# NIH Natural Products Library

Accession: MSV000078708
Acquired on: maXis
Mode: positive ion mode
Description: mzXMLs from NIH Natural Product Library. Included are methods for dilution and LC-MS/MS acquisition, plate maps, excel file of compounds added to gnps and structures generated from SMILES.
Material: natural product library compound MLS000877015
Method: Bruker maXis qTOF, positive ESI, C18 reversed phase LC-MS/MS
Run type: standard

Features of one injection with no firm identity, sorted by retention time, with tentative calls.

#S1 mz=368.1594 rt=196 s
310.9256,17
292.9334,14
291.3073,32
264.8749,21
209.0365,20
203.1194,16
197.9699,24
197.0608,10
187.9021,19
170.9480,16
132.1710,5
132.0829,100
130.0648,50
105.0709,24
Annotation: [M+H]+ of C20H21N3O4; probably CC(NC(=O)C1Cc2ccccc2CN1)C(=O)Nc1ccc2c(c1)OCO2 or a near isomer. Likely class: Carboxylic acids and derivatives. Confidence 0.81.
Structure candidates for C20H21N3O4 [M+H]+, most likely first: CC(NC(=O)C1Cc2ccccc2CN1)C(=O)Nc1ccc2c(c1)OCO2: 81%; O=C(CNC(=O)C1Cc2ccccc2CN1)Nc1ccc2c(c1)OCCO2: 7%; something else: 12%
Peak formulas, by exact mass: 105.0709 C8H9+; 130.0648 C9H8N+; 132.0829 C9H10N+; 197.0608 C13H9O2+ loss of C7H13N3O2; 203.1194 C12H15N2O+ loss of C8H7NO3

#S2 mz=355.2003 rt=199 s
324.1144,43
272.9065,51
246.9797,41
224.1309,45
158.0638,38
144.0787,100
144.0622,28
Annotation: Ion formula probably C21H27N2O3+. Some main peaks are unassigned, so the spectrum may be mixed.

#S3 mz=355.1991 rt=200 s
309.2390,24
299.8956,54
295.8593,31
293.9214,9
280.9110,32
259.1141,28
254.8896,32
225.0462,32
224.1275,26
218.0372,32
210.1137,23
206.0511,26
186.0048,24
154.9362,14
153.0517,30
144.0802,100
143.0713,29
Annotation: Ion formula probably C21H27N2O3+. This scan alone may not settle the call. Some main peaks are unassigned, so the spectrum may be mixed.

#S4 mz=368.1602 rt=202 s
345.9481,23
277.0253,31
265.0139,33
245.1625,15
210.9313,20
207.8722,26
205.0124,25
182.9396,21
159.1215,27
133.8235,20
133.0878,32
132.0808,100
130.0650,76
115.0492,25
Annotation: [M+H]+ of C20H21N3O4; probably CC(NC(=O)C1Cc2ccccc2CN1)C(=O)Nc1ccc2c(c1)OCO2 or a near isomer. Likely class: Carboxylic acids and derivatives. Confidence 0.81.
Structure candidates for C20H21N3O4 [M+H]+, most likely first: CC(NC(=O)C1Cc2ccccc2CN1)C(=O)Nc1ccc2c(c1)OCO2: 81%; O=C(CNC(=O)C1Cc2ccccc2CN1)Nc1ccc2c(c1)OCCO2: 4%; something else: 15%
Peak formulas, by exact mass: 115.0492 C4H7N2O2+; 130.0650 C9H8N+; 132.0808 C9H10N+

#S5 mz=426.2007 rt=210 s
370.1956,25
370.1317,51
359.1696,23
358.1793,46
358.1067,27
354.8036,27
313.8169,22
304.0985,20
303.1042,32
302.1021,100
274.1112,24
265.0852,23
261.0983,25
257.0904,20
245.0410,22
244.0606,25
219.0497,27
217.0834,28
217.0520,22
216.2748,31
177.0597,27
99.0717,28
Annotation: C23H28N3O5+; most likely C23H27N3O5 as [M+H]+. No structure assigned. Confidence 0.81.
Structure candidates for C23H27N3O5 [M+H]+, most likely first: Cc1cc(=O)oc2c3c(cc(OCC(=O)NCCCn4ccnc4)c12)OC(C)(C)CC3: 12%; something else: 88%
Peak formulas, by exact mass: 217.0520 C12H9O4+; 217.0834 C8H13N2O5+; 244.0606 C13H10NO4+ loss of C10H18N2O; 257.0904 C14H13N2O3+ loss of C9H15NO2; 302.1021 C16H16NO5+ loss of C7H12N2; 358.1793 C19H24N3O4+ loss of C4H4O

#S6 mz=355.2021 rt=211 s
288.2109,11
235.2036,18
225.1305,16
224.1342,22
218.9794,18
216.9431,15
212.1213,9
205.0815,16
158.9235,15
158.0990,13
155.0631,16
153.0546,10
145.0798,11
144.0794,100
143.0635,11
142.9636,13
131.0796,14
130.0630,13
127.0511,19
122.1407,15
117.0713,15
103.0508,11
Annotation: Ion formula C21H27N2O3+; adduct and structure open.

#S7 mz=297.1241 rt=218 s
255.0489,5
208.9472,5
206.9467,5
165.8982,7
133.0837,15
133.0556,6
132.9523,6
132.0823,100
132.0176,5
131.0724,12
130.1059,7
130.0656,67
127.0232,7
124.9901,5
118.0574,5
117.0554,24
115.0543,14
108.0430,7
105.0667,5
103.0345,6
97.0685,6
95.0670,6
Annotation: C17H17N2O3+; most likely C17H16N2O3 as [M+H]+. No structure assigned. Likely class: Carboxylic acids and derivatives. Confidence 0.75.
Structure candidates for C17H16N2O3 [M+H]+, most likely first: O=C(Nc1ccc2c(c1)OCO2)C1Cc2ccccc2CN1: 44%; O=C(Nc1ccc2c(c1)OCO2)C1CCc2ccccc2N1: 4%; O=C(O)c1ccc(NC(=O)C2Cc3ccccc3CN2)cc1: 3%; something else: 49%
Peak formulas, by exact mass: 105.0667 C3H9N2O2+ loss of C14H8O; 108.0430 C6H6NO+ loss of C11H11NO2; 115.0543 C9H7+ loss of C8H10N2O3; 117.0554 C5H9O3+ loss of C12H8N2; 130.0656 C9H8N+ loss of C8H9NO3; 131.0724 C6H11O3+ loss of C11H6N2; 132.0823 C9H10N+ loss of C8H7NO3

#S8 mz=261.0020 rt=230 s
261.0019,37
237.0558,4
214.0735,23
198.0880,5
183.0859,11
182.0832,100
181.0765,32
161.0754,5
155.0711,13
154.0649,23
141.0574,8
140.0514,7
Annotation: [M+H]+ of C12H9BrN2; a weak lead is 6-bromo-1-methyl-9H-pyrido[3,4-b]indole, Cc1nccc2c1[nH]c1ccc(Br)cc12 or something close to it. This scan alone may not settle the call. Confidence 0.54.
Structure candidates for C12H9BrN2 [M+H]+, most likely first: 6-bromo-1-methyl-9H-pyrido[3,4-b]indole, Cc1nccc2c1[nH]c1ccc(Br)cc12: 17%; something else: 83%
Peak formulas, by exact mass: 140.0514 C10H6N+ loss of C2H4BrN; 154.0649 C11H8N+ loss of CH2BrN; 181.0765 C12H9N2+ loss of HBr; 261.0019 precursor

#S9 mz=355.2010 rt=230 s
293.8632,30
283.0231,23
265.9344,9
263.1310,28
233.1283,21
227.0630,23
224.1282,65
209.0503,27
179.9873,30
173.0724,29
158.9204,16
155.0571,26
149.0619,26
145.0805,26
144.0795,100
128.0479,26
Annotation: Ion formula probably C21H27N2O3+. Confidence 0.88.
Peak formulas, by exact mass: 144.0795 C10H10N+; 149.0619 C9H9O2+; 173.0724 C10H9N2O+ loss of C11H18O2; 224.1282 C12H18NO3+ loss of C9H9N; 233.1283 C13H17N2O2+ loss of C8H10O

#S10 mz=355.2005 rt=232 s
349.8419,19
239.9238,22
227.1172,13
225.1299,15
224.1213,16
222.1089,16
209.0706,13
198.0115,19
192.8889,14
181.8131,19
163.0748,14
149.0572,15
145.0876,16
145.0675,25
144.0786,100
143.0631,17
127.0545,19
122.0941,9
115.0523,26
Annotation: Ion formula probably C21H27N2O3+. Confidence 0.88.
Peak formulas, by exact mass: 115.0523 C4H7N2O2+; 127.0545 C10H7+; 145.0876 C7H13O3+; 163.0748 C10H11O2+ loss of C11H16N2O; 209.0706 C13H9N2O+ loss of C8H18O2; 225.1299 C16H17O+ loss of C5H10N2O2; 227.1172 C14H15N2O+ loss of C7H12O2

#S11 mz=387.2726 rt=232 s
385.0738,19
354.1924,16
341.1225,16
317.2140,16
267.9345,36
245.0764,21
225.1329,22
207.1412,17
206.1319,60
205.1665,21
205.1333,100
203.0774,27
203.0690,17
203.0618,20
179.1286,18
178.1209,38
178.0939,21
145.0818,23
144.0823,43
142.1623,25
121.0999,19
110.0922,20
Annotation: Ion formula probably C20H36N4NaO2+. This scan alone may not settle the call. Confidence 0.87.
Peak formulas, by exact mass: 144.0823 C10H10N+; 178.0939 C7H13N3NaO+; 178.1209 C9H17NNaO+; 203.0774 C9H12N2NaO2+ loss of C11H24N2

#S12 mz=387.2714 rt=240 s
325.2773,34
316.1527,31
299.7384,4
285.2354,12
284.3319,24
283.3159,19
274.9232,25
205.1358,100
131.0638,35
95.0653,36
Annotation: Ion formula C20H36N4NaO2+; adduct and structure open. This scan alone may not settle the call. Some main peaks are unassigned, so the spectrum may be mixed.

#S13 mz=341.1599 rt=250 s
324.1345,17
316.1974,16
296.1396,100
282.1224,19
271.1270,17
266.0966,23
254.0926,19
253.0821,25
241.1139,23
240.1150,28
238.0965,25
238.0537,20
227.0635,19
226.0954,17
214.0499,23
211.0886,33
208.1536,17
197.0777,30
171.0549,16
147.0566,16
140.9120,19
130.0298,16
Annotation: Ion formula probably C18H21N4O3+. Confidence 0.58.
Structure candidates for C18H20N4O3 [M+H]+, most likely first: aurantiomide C, CC(C)C=C1NC(=O)C(CCC(N)=O)n2c1nc1ccccc1c2=O: 48%; something else: 52%
Peak formulas, by exact mass: 147.0566 C8H7N2O+ loss of C10H14N2O2; 171.0549 C10H7N2O+ loss of C8H14N2O2; 211.0886 C13H11N2O+ loss of C5H10N2O2; 214.0499 C12H8NO3+ loss of C6H13N3; 226.0954 C13H12N3O+ loss of C5H9NO2; 238.0965 C14H12N3O+ loss of C4H9NO2; 240.1150 C14H14N3O+ loss of C4H7NO2; 254.0926 C14H12N3O2+ loss of C4H9NO; 282.1224 C16H16N3O2+ loss of C2H5NO; 296.1396 C17H18N3O2+ loss of CH3NO; 324.1345 C18H18N3O3+ loss of NH3

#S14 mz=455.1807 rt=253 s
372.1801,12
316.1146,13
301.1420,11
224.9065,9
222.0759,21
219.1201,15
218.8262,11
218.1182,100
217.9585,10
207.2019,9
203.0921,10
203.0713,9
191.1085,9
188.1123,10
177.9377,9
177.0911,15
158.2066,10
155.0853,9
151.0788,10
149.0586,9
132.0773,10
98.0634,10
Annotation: Likely COC(=O)c1cc(NC(=O)CN2CCc3cc4c(cc3C2)OCCCO4)cc(C(=O)OC)c1 (C24H26N2O7, [M+H]+). Confidence 0.83.
Structure candidates for C24H26N2O7 [M+H]+, most likely first: COC(=O)c1cc(NC(=O)CN2CCc3cc4c(cc3C2)OCCCO4)cc(C(=O)OC)c1: 83%; something else: 17%
Peak formulas, by exact mass: 149.0586 C9H9O2+; 155.0853 C12H11+; 177.0911 C11H13O2+; 191.1085 C12H15O2+; 203.0713 C12H11O3+; 203.0921 C9H15O5+; 218.1182 C13H16NO2+ (piece *CN1CCc2cc3c(cc2C1)OCCCO3); 222.0759 C11H12NO4+; 372.1801 C21H26NO5+ loss of C3HNO2

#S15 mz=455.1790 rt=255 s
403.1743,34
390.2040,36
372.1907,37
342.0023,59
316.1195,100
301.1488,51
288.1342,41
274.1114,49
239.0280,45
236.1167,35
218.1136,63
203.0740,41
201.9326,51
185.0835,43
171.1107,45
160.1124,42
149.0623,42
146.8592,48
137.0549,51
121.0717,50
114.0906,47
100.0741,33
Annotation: Tentatively COC(=O)c1cc(NC(=O)CN2CCc3cc4c(cc3C2)OCCCO4)cc(C(=O)OC)c1 (C24H26N2O7, [M+H]+). Likely class: Benzene and substituted derivatives. This scan alone may not settle the call. Confidence 0.55.
Structure candidates for C24H26N2O7 [M+H]+, most likely first: COC(=O)c1cc(NC(=O)CN2CCc3cc4c(cc3C2)OCCCO4)cc(C(=O)OC)c1: 55%; something else: 45%
Peak formulas, by exact mass: 100.0741 C5H10NO+; 114.0906 C6H12NO+; 137.0549 C3H9N2O4+; 160.1124 C11H14N+; 239.0280 C9H7N2O6+; 316.1195 C17H18NO5+ loss of C7H9NO2
